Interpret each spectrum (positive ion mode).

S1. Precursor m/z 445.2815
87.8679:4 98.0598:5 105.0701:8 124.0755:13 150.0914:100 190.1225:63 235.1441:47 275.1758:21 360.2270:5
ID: Tentative formulas, best first: C24H37N4O4+, score 0.69. The first would be C24H36N4O4 as [M+H]+. If C24H37N4O4+: fragments: 275.1758 C16H23N2O2+, 235.1441 C13H19N2O2+, 190.1225 C12H16NO+, 150.0914 C9H12NO+, 124.0755 C7H10NO+, 105.0701 C8H9+, 98.0598 C5H8NO+. RT = 168 s

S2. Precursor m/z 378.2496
54.0369:6 59.0496:22[C3H7O+] 105.0859:7 117.8838:6 126.0928:6 130.0867:18[C6H12NO2+] 144.1019:100[C7H14NO2+] 151.1933:6 194.8190:7 204.1225:15 254.1782:7 378.2490:32[precursor]
ID: C19H32N5O3+; most likely C19H31N5O3 as [M+H]+. No structure assigned. Class: Carboxylic acids and derivatives. This scan alone may not settle the call. RT = 165 s

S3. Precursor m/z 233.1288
78.9036:2 84.9597:4 88.8740:2 118.0651:3 129.0700:6[C10H9+] 130.0652:91[C9H8N+] 132.0810:4 142.9797:2 156.0809:100[C11H10N+ (C2H7NO2 lost)] 172.0760:5[C11H10NO+ (C2H7NO lost)] 173.1081:4 174.0914:41[C11H12NO+ (C2H5NO lost)] 191.1171:4[C11H15N2O+ (C2H2O lost)] 215.1181:6[C13H15N2O+ (H2O lost)] 233.1289:6[precursor]
ID: [M+H]+ of C13H16N2O2; best candidate, uncertain: N-acetyl-l-tryptophanol, CC(=O)NC(CO)Cc1c[nH]c2ccccc12. Class: Indoles and derivatives. RT = 166 s.
Possible structures for C13H16N2O2 [M+H]+ (probability): N-acetyl-l-tryptophanol, CC(=O)NC(CO)Cc1c[nH]c2ccccc12 (62%); other (38%)

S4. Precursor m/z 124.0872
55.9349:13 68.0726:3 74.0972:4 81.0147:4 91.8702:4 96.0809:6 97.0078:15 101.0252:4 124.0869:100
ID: Tentative composition C6H10N3+. This scan alone may not settle the call. RT = 173 s

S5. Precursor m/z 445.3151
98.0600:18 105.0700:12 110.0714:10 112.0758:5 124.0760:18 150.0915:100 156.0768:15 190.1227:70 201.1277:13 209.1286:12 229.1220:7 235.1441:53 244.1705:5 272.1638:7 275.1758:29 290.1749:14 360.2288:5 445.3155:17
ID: Fragments with one fitting formula: 156.0768 C6H10N3O2+, 150.0915 C9H12NO+, 124.0760 C7H10NO+, 110.0714 C5H8N3+, 105.0700 C8H9+, 98.0600 C5H8NO+. RT = 190 s

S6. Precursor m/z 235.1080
147.0917:14[C9H11N2+ (C3H4O3 lost)] 161.1074:4[C10H13N2+ (C2H2O3 lost)] 173.0711:4[C10H9N2O+ (C2H6O2 lost)] 189.1022:14[C11H13N2O+ (CH2O2 lost)] 191.0815:58[C10H11N2O2+ (C2H4O lost)] 217.0973:75[C12H13N2O2+ (H2O lost)] 235.1078:100[precursor]
ID: [M+H]+ of C12H14N2O3; best candidate, uncertain: 4-(2-hydroxyethyl)-6,7-dimethyl-1H-quinoxaline-2,3-dione, Cc1cc2[nH]c(=O)c(=O)n(CCO)c2cc1C. RT = 175 s.
Possible structures for C12H14N2O3 [M+H]+ (probability): 4-(2-hydroxyethyl)-6,7-dimethyl-1H-quinoxaline-2,3-dione, Cc1cc2[nH]c(=O)c(=O)n(CCO)c2cc1C (56%); other (44%)

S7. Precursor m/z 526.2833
428.3164:100[C27H42NO3+ (H2O4S lost)] 446.3257:11[C27H44NO4+ (SO3 lost)] 526.2830:54[precursor]
ID: Tentative composition C27H44NO7S+. Class: Steroids and steroid derivatives. RT = 198 s

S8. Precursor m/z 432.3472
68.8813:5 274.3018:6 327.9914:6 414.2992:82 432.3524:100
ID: Tentative composition C27H46NO3+. RT = 190 s

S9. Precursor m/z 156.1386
55.0547:4 57.0704:18[C4H9+ (C5H9NO lost)] 72.0811:100[C4H10N+ (C5H8O lost)] 72.9374:5 90.9476:3 110.0714:31 113.9638:5 114.9655:6 115.9641:2
ID: C9H18NO+; most likely C9H17NO as [M+H]+. No structure assigned. RT = 203 s

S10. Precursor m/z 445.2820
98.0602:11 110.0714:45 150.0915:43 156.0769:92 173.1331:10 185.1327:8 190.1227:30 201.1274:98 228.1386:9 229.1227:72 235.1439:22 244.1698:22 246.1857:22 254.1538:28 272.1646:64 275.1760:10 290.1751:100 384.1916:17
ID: Fragments with one fitting formula: 173.1331 C13H17+, 156.0769 C6H10N3O2+, 150.0915 C9H12NO+, 110.0714 C5H8N3+, 98.0602 C5H8NO+. RT = 192 s

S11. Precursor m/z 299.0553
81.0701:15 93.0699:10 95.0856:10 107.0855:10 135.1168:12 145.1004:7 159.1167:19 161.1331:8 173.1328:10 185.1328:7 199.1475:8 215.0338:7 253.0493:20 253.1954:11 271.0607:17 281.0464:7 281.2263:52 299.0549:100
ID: Tentative composition C16H11O6+. RT = 215 s

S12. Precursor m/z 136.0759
50.0625:6 55.9349:8 56.9653:12 60.0351:6 70.9779:6 91.0540:19[C7H7+ (CH3NO lost)] 93.0700:11[C7H9+ (HNCO lost)] 108.0807:27[C7H10N+ (CO lost)] 136.0756:100[precursor]
ID: Ion formula C8H10NO+; adduct and structure open. This scan alone may not settle the call. RT = 172 s

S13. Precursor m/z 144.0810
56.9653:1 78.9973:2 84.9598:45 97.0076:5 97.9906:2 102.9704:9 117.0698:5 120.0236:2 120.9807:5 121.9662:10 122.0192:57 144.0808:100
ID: Ion formula C10H10N+; adduct and structure open. Another ion of the same compound would help confirm this. Much of the strong signal is not assigned to this ion. RT = 191 s

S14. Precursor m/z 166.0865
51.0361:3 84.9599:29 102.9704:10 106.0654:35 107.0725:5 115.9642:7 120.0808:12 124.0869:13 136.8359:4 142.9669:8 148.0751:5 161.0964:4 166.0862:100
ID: C9H12NO2+; most likely C9H11NO2 as [M+H]+. No structure assigned. RT = 212 s

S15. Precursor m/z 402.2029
82.0905:2 84.0306:3 105.0700:10[C8H9+] 110.0714:49[C5H8N3+] 156.0769:100[C6H10N3O2+] 173.1325:8[C13H17+] 173.8874:3 201.1270:17[C14H17O+] 203.1425:4 219.1376:4 229.1227:4[C15H17O2+] 336.3039:2 402.2038:11[precursor]
ID: Tentative composition C21H28N3O5+. RT = 195 s.
Possible structures for C21H27N3O5 [M+H]+ (probability): CC(C=CC1(O)C(C)=CC(=O)CC1(C)C)=CC(=O)NC(Cc1cnc[nH]1)C(=O)O (8%); CC(c1ccccc1)N1C(=O)C2CN(C(=O)CC(C)(C)CC(=O)O)CCN2C1=O (3%); other (89%)

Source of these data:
Source given for the study: environmental samples
Acquired on: Q Exactive
Run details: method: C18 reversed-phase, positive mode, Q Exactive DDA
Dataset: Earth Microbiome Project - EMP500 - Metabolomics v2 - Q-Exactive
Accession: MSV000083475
